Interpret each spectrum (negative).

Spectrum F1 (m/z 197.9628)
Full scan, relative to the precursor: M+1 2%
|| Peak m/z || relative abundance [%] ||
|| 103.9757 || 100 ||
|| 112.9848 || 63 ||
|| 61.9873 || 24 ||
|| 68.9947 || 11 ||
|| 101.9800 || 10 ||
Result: Reads as inorganic or metal-containing ion. Estimated probability 0.80. RT = 0.7 min CE 30.

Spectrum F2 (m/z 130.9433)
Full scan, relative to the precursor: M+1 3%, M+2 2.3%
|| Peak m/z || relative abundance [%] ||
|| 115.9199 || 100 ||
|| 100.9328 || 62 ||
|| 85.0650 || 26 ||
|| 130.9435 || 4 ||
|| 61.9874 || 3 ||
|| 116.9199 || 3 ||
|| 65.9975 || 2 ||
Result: Reads as inorganic or metal-containing ion. Estimated probability 0.80. RT = 0.7 min CE 30.

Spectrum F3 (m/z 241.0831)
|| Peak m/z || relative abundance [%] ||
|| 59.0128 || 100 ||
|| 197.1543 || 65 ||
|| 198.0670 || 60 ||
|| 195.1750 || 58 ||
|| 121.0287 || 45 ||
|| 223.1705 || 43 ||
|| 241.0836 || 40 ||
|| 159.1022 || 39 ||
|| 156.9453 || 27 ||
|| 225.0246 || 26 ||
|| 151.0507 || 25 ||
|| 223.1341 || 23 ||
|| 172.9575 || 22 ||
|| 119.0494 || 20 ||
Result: [M-H]- of C10H14N2O5; best candidate, uncertain: Thymidine, Cc1cn(C2CC(O)C(CO)O2)c(=O)[nH]c1=O. The spectrum may be mixed. RT = 0.8 min CE 30.

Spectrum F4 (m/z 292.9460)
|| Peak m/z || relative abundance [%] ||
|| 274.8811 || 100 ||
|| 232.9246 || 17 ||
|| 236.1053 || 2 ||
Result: Reads as inorganic or metal-containing ion. Estimated probability 0.80. The spectrum may be mixed. RT = 0.8 min CE 30.

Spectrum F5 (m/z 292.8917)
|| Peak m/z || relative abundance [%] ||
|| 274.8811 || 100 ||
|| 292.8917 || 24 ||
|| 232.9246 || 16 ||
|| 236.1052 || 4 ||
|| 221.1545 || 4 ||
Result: Reads as inorganic or metal-containing ion. Estimated probability 0.80. RT = 0.8 min CE 30.

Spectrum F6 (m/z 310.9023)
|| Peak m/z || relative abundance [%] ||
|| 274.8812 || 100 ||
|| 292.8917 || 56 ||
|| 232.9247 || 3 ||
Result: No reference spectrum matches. Tentative formulas, best first: C5H5Cl2O9S- (score 0.11, explains 90%). RT = 0.8 min CE 30.

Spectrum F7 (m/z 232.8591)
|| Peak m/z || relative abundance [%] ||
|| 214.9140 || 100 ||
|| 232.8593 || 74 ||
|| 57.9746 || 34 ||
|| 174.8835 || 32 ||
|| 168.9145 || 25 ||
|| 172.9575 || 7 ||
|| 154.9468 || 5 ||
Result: Reads as inorganic or metal-containing ion. Estimated probability 0.80. The spectrum may be mixed. RT = 0.8 min CE 30.

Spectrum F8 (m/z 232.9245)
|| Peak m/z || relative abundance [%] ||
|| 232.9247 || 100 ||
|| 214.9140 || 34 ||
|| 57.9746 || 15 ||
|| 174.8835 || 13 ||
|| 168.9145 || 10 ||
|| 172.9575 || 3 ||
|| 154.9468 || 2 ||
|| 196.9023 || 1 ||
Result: Reads as inorganic or metal-containing ion. This scan alone may not settle the call. Estimated probability 0.78. RT = 0.9 min CE 30.

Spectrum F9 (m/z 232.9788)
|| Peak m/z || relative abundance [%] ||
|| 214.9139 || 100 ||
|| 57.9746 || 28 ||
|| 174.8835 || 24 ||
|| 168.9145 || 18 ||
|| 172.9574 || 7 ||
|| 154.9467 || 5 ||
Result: Reads as inorganic or metal-containing ion. Estimated probability 0.80. The spectrum may be mixed. RT = 0.9 min CE 30.

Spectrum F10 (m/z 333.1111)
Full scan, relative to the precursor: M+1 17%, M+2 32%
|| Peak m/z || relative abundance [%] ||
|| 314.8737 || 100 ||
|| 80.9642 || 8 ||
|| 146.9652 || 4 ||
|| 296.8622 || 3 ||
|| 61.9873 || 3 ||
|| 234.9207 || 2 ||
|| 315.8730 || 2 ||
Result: The ion is C15H22ClO6-. Another ion of the same compound would help confirm this. RT = 0.9 min CE 30.

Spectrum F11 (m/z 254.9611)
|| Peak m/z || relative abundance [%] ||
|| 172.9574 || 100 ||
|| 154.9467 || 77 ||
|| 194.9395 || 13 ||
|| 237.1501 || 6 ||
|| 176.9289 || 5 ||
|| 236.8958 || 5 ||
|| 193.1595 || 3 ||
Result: Reads as inorganic or metal-containing ion. Estimated probability 0.80. The spectrum may be mixed. RT = 1.0 min CE 30.

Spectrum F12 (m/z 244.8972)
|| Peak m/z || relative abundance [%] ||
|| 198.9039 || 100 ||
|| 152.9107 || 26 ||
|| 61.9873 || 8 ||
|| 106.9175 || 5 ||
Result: Reads as inorganic or metal-containing ion. Estimated probability 0.80. RT = 1.0 min CE 30.

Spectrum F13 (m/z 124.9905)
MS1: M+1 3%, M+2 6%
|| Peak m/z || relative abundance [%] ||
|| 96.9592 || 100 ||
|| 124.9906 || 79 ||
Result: Likely formula C2H6O4S ([M-H]-, ion C2H5O4S-). Estimated probability 0.85. RT = 1.0 min CE 30.
Candidates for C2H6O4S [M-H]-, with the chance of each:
Isethionic acid, O=S(=O)(O)CCO 0.48
Ethyl sulfate, CCOS(=O)(=O)O 0.18
something else 0.34
Peak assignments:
124.9906: C2H5O4S- precursor
96.9592: HO4S-

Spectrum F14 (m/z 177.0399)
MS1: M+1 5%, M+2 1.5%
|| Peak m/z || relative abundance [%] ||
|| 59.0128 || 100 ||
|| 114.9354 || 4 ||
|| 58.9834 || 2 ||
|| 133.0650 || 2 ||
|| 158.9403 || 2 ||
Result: Tentative composition C6H9O6-. Estimated probability 0.66. RT = 1.0 min CE 30.
Peak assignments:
59.0128: C2H3O2-

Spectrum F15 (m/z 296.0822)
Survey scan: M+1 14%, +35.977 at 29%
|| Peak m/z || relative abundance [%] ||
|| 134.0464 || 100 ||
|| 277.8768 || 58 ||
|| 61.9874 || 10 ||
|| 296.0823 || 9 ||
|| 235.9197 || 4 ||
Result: Tentatively 5'-methylthioadenosine, CSCC1OC(n2cnc3c(N)ncnc32)C(O)C1O or a related isomer (C11H15N5O3S, [M-H]-). Estimated probability 0.62. RT = 1.1 min CE 30.
Candidates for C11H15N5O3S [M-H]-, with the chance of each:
5'-methylthioadenosine, CSCC1OC(n2cnc3c(N)ncnc32)C(O)C1O 0.39
something else 0.61
Peak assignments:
296.0823: C11H14N5O3S- precursor
134.0464: C5H4N5-

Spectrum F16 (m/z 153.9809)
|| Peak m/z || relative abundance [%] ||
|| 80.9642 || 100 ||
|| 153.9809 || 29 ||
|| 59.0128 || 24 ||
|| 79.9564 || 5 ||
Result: Likely formula C2H5NO5S ([M-H]-, ion C2H4NO5S-). Estimated probability 0.77. RT = 1.1 min CE 30.
Candidates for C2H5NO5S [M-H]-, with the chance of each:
[(Z)-2-hydroxyethenyl] N-hydroxysulfamate, O=S(=O)(NO)OC=CO 0.09
2-amino-2-sulfoacetic acid, NC(C(=O)O)S(=O)(=O)O 0.07
3-(aminomethyl)dioxirane-3-sulfonic acid, NCC1(S(=O)(=O)O)OO1 0.07
(2-amino-2-oxoethyl) hydrogen sulfate, NC(=O)COS(=O)(=O)O 0.06
2-amino-1-hydroxy-2-oxoethanesulfonic acid, NC(=O)C(O)S(=O)(=O)O 0.04
something else 0.67
Peak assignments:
153.9809: C2H4NO5S- precursor
80.9642: HO3S-
59.0128: C2H3O2-

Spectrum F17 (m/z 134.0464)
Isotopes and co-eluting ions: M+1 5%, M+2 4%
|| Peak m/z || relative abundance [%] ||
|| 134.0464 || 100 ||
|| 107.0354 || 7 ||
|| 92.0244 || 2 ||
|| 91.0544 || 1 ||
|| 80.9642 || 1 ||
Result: Likely formula C5H5N5 ([M-H]-, ion C5H4N5-). This scan alone may not settle the call. Estimated probability 0.90. RT = 1.1 min CE 30.
Candidates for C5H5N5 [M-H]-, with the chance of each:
Adenine, Nc1nc[nH]c2ncnc1-2 0.19
something else 0.81
Peak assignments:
134.0464: C5H4N5- precursor
107.0354: C4H3N4-
92.0244: C4H2N3-

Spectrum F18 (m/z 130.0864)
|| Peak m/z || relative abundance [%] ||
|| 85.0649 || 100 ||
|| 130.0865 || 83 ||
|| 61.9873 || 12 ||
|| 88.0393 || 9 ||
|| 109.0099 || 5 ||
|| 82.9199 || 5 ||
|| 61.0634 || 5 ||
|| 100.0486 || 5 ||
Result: Tentative composition C6H12NO2-. Estimated probability 0.89. The spectrum may be mixed. RT = 1.1 min CE 30.
Peak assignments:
130.0865: C6H12NO2- precursor
88.0393: C3H6NO2-
85.0649: C5H9O-

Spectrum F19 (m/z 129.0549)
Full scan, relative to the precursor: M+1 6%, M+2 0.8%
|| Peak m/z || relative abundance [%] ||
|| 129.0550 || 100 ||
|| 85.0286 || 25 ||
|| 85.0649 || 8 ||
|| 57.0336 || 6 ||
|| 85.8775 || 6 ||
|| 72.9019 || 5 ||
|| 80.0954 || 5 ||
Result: Likely formula C6H10O3 ([M-H]-, ion C6H9O3-). Estimated probability 0.90. RT = 1.1 min CE 30.
Candidates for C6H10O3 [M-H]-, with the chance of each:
4-hydroxy-2-methylidenepentanoic acid, C=C(CC(C)O)C(=O)O 0.06
2,4-dimethyloxetane-2-carboxylic acid, CC1CC(C)(C(=O)O)O1 0.05
something else 0.89
Peak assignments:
129.0550: C6H9O3- precursor
85.0649: C5H9O-
85.0286: C4H5O2-
57.0336: C3H5O-

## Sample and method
Source: Mus musculus
Mass spectrometer: Thermo Q Exactive HF-X Orbitrap
Preparation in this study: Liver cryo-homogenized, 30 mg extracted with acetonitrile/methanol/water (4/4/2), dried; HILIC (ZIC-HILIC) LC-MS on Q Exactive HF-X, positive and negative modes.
Genotype: hepatic Pptc7 knockout
Extract: acetonitrile/methanol/water 4/4/2
Method: HILIC negative mode
Treatment: fasting 18 h
Material: Liver
Title: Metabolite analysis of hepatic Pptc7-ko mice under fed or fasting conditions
